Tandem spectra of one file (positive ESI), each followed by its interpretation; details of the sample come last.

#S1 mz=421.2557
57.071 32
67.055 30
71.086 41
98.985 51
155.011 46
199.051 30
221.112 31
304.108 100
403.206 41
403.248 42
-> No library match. No confident formula. Mass differences fit H2O to 403.248. Fragments with one fitting formula: 71.086 C5H11+, 67.055 C5H7+, 57.071 C4H9+. Eluted at 2.6 min.

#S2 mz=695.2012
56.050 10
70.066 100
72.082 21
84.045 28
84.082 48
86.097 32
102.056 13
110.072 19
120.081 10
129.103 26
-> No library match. No confident formula. Fragments with one fitting formula: 120.081 C8H10N+, 110.072 C5H8N3+, 102.056 C4H8NO2+, 86.097 C5H12N+, 84.082 C5H10N+, 84.045 C4H6NO+, 72.082 C4H10N+, 70.066 C4H8N+, 56.050 C3H6N+. Commonly read as 110.072 (histidine immonium), 86.097 (leucine or isoleucine immonium), 84.082 (lysine or pipecolate immonium), though other structures fit. Eluted at 2.3 min.

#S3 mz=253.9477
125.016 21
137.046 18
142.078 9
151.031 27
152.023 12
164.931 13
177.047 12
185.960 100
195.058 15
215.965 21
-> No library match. No confident formula. Eluted at 0.3 min.

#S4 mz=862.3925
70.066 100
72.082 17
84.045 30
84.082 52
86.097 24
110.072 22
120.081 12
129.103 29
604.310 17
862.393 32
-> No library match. No confident formula. Fragments with one fitting formula: 120.081 C8H10N+, 110.072 C5H8N3+, 86.097 C5H12N+, 84.082 C5H10N+, 84.045 C4H6NO+, 72.082 C4H10N+, 70.066 C4H8N+. Commonly read as 110.072 (histidine immonium), 86.097 (leucine or isoleucine immonium), 84.082 (lysine or pipecolate immonium), though other structures fit. Eluted at 2.2 min.

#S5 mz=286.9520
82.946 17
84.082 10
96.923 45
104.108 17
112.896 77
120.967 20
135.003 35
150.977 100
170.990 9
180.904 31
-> Likely inorganic or metal-containing ion. Confidence 0.80. Eluted at 0.3 min.

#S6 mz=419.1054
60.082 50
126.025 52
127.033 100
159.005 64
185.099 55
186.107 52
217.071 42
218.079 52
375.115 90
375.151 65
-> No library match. No confident formula. Fragments with one fitting formula: 60.082 C3H10N+. Eluted at 0.5 min.

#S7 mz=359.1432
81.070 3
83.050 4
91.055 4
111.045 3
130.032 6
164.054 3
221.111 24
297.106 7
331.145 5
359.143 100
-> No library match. No confident formula. Fragments with one fitting formula: 111.045 C6H7O2+, 91.055 C7H7+, 83.050 C5H7O+, 81.070 C6H9+. Commonly read as 91.055 (benzyl or tropylium), though other structures fit. Eluted at 2.4 min.

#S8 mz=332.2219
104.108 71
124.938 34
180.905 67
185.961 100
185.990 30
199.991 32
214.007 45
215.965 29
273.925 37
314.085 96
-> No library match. No confident formula. Fragments with one fitting formula: 104.108 C5H14NO+. Commonly read as 104.108 (choline), though other structures fit. Eluted at 0.3 min.

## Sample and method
Source: Mus musculus
MS platform: Q Exactive Plus
Material: lung tissue
Extract: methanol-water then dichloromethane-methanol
Health: influenza
Method: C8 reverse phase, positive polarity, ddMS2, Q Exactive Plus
Latitude and longitude as deposited: 35.19 N, 97.44 W
Treatment: influenza A virus infection
Title: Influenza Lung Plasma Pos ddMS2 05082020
